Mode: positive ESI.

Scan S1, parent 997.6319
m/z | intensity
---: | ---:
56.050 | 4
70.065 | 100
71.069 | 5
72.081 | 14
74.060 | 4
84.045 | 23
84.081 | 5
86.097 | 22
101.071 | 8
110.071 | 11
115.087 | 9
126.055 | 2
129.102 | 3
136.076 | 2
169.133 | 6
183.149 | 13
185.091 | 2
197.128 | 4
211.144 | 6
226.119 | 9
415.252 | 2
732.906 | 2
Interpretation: Fragments with one fitting formula: 169.133 C9H17N2O+, 115.087 C5H11N2O+, 110.071 C5H8N3+, 101.071 C4H9N2O+, 86.097 C5H12N+, 84.045 C4H6NO+, 72.081 C4H10N+, 70.065 C4H8N+. Possible markers: 86.097 (leucine or isoleucine immonium), 84.045 (glutamate or glutamine fragment), 70.065 (proline immonium). Observed at 253 s.

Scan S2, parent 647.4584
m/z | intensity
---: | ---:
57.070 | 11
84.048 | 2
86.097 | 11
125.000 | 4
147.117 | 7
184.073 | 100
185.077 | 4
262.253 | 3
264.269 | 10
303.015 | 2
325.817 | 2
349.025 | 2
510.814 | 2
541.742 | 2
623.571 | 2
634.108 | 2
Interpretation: Fragments with one fitting formula: 147.117 C11H15+, 86.097 C5H12N+, 57.070 C4H9+. Observed at 402 s.

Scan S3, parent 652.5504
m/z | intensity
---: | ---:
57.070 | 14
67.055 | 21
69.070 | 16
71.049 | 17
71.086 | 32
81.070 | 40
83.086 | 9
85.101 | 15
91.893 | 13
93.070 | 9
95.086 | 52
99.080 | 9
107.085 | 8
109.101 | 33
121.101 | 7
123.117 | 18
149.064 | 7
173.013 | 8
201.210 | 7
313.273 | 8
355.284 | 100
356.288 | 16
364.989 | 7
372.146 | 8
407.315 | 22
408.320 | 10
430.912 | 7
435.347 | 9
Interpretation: Ion formula probably C39H74NO6+. Observed at 453 s.
Peak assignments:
- m/z 57.070 C4H9+
- m/z 67.055 C5H7+
- m/z 69.070 C5H9+
- m/z 71.049 C4H7O+
- m/z 71.086 C5H11+
- m/z 81.070 C6H9+
- m/z 83.086 C6H11+
- m/z 85.101 C6H13+
- m/z 93.070 C7H9+
- m/z 95.086 C7H11+
- m/z 99.080 C6H11O+
- m/z 107.085 C8H11+
- m/z 109.101 C8H13+
- m/z 121.101 C9H13+
- m/z 123.117 C9H15+
- m/z 355.284 C21H39O4+
- m/z 407.315 C25H43O4+
- m/z 435.347 C27H47O4+

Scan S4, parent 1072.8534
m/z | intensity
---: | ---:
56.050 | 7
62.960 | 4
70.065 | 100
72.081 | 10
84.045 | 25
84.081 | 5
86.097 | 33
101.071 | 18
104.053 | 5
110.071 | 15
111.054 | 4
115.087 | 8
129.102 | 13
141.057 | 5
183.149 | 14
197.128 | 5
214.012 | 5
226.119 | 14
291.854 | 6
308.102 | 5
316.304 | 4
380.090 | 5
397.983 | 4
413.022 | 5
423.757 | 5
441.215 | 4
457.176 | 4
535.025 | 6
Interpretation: Fragments with one fitting formula: 129.102 C6H13N2O+, 115.087 C5H11N2O+, 110.071 C5H8N3+, 101.071 C4H9N2O+, 86.097 C5H12N+, 84.081 C5H10N+, 84.045 C4H6NO+, 72.081 C4H10N+, 70.065 C4H8N+, 56.050 C3H6N+. Possible markers: 86.097 (leucine or isoleucine immonium), 84.045 (glutamate or glutamine fragment), 70.065 (proline immonium). Observed at 283 s.

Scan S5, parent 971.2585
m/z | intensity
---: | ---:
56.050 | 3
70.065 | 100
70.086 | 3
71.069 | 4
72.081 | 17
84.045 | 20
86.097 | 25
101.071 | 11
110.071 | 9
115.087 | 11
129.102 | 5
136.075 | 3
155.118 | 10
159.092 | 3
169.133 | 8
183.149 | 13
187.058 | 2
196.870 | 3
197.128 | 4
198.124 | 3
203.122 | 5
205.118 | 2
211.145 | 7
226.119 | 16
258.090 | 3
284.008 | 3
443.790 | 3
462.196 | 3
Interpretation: Fragments with one fitting formula: 169.133 C9H17N2O+, 155.118 C8H15N2O+, 129.102 C6H13N2O+, 115.087 C5H11N2O+, 110.071 C5H8N3+, 101.071 C4H9N2O+, 86.097 C5H12N+, 84.045 C4H6NO+, 72.081 C4H10N+, 70.065 C4H8N+. Possible markers: 86.097 (leucine or isoleucine immonium), 84.045 (glutamate or glutamine fragment), 70.065 (proline immonium). Observed at 254 s.

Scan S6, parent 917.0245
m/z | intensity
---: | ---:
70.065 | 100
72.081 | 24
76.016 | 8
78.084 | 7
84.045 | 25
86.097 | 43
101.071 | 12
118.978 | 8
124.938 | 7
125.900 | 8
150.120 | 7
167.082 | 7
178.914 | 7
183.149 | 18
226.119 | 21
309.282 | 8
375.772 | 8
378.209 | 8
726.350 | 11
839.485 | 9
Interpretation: Fragments with one fitting formula: 101.071 C4H9N2O+, 86.097 C5H12N+, 84.045 C4H6NO+, 72.081 C4H10N+, 70.065 C4H8N+. Possible markers: 86.097 (leucine or isoleucine immonium), 84.045 (glutamate or glutamine fragment), 70.065 (proline immonium). Observed at 281 s.

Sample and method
Organism or sample type: Homo sapiens
Mass spectrometer: Q Exactive
Material: human milk
